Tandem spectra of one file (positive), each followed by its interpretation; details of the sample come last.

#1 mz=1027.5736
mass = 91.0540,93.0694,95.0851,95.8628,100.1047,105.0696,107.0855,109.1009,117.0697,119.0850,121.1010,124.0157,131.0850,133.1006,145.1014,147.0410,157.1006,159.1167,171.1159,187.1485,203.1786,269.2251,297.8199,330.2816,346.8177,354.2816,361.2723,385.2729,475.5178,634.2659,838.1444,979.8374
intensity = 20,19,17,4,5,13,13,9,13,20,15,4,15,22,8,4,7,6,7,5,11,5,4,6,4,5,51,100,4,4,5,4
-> Fragments with one fitting formula: 171.1159 C13H15+, 159.1167 C12H15+, 157.1006 C12H13+, 145.1014 C11H13+, 133.1006 C10H13+, 131.0850 C10H11+, 121.1010 C9H13+, 119.0850 C9H11+, 117.0697 C9H9+, 109.1009 C8H13+, 107.0855 C8H11+, 105.0696 C8H9+, 95.0851 C7H11+, 93.0694 C7H9+, 91.0540 C7H7+. Commonly read as 91.0540 (benzyl or tropylium), though other structures fit. Formula: undetermined. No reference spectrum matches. Elutes at 914 s.

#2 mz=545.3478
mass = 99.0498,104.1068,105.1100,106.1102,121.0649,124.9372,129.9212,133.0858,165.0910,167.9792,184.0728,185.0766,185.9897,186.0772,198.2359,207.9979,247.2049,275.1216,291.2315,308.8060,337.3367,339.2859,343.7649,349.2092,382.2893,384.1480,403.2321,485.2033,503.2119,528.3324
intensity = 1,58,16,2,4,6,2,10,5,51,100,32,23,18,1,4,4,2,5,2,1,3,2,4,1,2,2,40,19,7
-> Fragments with one fitting formula: 133.0858 C6H13O3+, 104.1068 C5H14NO+. Commonly read as 104.1068 (choline), though other structures fit. Formula: undetermined. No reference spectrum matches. Elutes at 918 s.

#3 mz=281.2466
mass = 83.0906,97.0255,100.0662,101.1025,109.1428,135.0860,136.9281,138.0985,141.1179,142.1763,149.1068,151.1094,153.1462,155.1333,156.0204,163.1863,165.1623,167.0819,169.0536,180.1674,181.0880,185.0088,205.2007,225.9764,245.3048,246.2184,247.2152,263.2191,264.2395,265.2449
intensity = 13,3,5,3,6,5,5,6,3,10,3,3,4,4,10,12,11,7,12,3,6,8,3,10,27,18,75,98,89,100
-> The ion is C18H33O2+. A better scan would help confirm this. Some main peaks are unassigned, so the spectrum may be mixed. Elutes at 907 s.

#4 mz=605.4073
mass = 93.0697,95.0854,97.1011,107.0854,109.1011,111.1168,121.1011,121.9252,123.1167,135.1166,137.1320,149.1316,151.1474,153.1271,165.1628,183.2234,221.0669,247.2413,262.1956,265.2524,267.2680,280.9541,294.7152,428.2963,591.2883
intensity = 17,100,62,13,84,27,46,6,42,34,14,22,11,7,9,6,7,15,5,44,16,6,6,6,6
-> Fragments with one fitting formula: 165.1628 C12H21+, 153.1271 C10H17O+, 151.1474 C11H19+, 149.1316 C11H17+, 137.1320 C10H17+, 135.1166 C10H15+, 123.1167 C9H15+, 121.1011 C9H13+, 111.1168 C8H15+, 109.1011 C8H13+, 107.0854 C8H11+, 97.1011 C7H13+, 95.0854 C7H11+, 93.0697 C7H9+. Candidate ion formulas, none certain: C32H61O8S+, score 0.11. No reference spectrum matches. Elutes at 871 s.

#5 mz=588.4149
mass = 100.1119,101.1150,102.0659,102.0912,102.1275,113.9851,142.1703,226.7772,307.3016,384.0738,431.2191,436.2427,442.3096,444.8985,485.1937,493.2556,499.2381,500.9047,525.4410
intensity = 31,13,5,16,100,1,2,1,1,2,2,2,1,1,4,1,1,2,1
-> Fragments with one fitting formula: 102.1275 C6H16N+, 102.0912 C5H12NO+, 102.0659 C3H8N3O+, 100.1119 C6H14N+. Formula: undetermined. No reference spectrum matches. Elutes at 940 s.

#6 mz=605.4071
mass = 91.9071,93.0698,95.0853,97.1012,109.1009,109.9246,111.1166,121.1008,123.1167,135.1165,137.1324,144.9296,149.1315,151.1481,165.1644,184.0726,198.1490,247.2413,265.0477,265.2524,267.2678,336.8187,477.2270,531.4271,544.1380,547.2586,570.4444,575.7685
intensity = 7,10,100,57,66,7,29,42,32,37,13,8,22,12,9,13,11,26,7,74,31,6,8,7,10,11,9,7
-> Fragments with one fitting formula: 151.1481 C11H19+, 149.1315 C11H17+, 137.1324 C10H17+, 135.1165 C10H15+, 123.1167 C9H15+, 121.1008 C9H13+, 111.1166 C8H15+, 109.1009 C8H13+, 97.1012 C7H13+, 95.0853 C7H11+, 93.0698 C7H9+. Candidate ion formulas, none certain: C32H61O8S+, score 0.15. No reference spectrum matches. Elutes at 949 s.

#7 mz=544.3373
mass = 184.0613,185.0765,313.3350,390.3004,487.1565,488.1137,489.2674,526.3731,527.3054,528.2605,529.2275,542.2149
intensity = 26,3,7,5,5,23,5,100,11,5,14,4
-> The ion is C28H51NO7P+. A better scan would help confirm this. Some main peaks are unassigned, so the spectrum may be mixed. Elutes at 931 s.

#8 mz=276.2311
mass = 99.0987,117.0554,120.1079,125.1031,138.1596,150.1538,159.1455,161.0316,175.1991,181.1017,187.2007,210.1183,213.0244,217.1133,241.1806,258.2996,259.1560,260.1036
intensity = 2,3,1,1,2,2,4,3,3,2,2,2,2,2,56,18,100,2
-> The ion is C18H30NO+. A better scan would help confirm this. Some main peaks are unassigned, so the spectrum may be mixed. Elutes at 878 s.

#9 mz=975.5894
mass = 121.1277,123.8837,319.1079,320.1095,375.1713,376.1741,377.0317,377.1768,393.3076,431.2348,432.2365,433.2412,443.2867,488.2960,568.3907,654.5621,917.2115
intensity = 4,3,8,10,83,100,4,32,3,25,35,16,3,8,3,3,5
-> Ion formula probably C58H87O8P2+. The selected precursor is its M+2 isotope peak. Elutes at 936 s.

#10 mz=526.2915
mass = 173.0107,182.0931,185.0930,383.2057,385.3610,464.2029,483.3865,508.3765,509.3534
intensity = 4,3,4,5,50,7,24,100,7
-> The ion is C27H45NO7P+. A better scan would help confirm this. Some main peaks are unassigned, so the spectrum may be mixed. Elutes at 939 s.

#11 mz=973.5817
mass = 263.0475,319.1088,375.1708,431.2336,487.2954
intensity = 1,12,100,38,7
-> Ion formula probably C58H87O8P2+. Elutes at 930 s.
Assigned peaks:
319.1088 C17H20O4P+
375.1708 C21H28O4P+
431.2336 C25H36O4P+
Chance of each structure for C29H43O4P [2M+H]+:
0.30 CC(C)(C)c1cc2c(c(C(C)(C)C)c1)OP(=O)(O)Oc1c(cc(C(C)(C)C)cc1C(C)(C)C)C2
0.70 something else

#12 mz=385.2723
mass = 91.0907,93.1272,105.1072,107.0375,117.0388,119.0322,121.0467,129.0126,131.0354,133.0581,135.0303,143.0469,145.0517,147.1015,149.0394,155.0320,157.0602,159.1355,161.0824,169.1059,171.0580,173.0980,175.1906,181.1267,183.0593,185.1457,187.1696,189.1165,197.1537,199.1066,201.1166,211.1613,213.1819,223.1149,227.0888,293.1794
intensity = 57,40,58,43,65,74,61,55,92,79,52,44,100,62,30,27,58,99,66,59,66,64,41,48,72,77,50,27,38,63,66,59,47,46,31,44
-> The ion is C25H37O3+. A better scan would help confirm this. Some main peaks are unassigned, so the spectrum may be mixed. Elutes at 889 s.

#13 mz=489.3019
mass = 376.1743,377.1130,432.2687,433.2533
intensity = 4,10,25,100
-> Ion formula probably C29H44O4P+. The selected precursor is its M+2 isotope peak. Elutes at 871 s.

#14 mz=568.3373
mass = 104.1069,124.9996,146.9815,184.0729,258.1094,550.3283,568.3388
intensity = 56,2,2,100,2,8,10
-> Likely the lipid LPC 22:6 (C30H50NO7P, [M+H]+). Elutes at 896 s.
Assigned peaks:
104.1069 C5H14NO+
184.0729 C5H15NO4P+
550.3283 C30H49NO6P+ (H2O lost)
568.3388 C30H51NO7P+ (precursor)

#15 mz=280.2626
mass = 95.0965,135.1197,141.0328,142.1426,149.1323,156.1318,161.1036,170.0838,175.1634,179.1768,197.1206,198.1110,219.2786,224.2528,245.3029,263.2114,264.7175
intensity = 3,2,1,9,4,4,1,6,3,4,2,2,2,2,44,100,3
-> The ion is C18H34NO+. A better scan would help confirm this. Some main peaks are unassigned, so the spectrum may be mixed. Elutes at 908 s.

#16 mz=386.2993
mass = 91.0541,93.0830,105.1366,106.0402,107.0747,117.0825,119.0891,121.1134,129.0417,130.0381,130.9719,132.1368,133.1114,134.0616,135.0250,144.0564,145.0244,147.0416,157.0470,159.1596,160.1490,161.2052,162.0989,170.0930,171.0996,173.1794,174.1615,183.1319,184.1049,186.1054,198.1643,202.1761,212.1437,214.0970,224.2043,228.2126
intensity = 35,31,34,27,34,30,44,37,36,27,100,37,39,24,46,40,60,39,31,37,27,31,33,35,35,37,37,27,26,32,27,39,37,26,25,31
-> Fragments with one fitting formula: 159.1596 C7H19N4+, 91.0541 C7H7+. Commonly read as 91.0541 (benzyl or tropylium), though other structures fit. Formula: undetermined. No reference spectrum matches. Elutes at 887 s.

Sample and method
Sample origin: Mus musculus
MS platform: LTQ Orbitrap Velos
Time: 2 days
Strain: C57BL/6J
Method: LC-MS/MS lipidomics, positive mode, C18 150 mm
Extract: MPLEx chloroform/methanol, lipid phase
Material: brain cortex
Treatment: wild-type West Nile virus
Project: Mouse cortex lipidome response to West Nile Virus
Keywords: omics, lipidomics, WNV
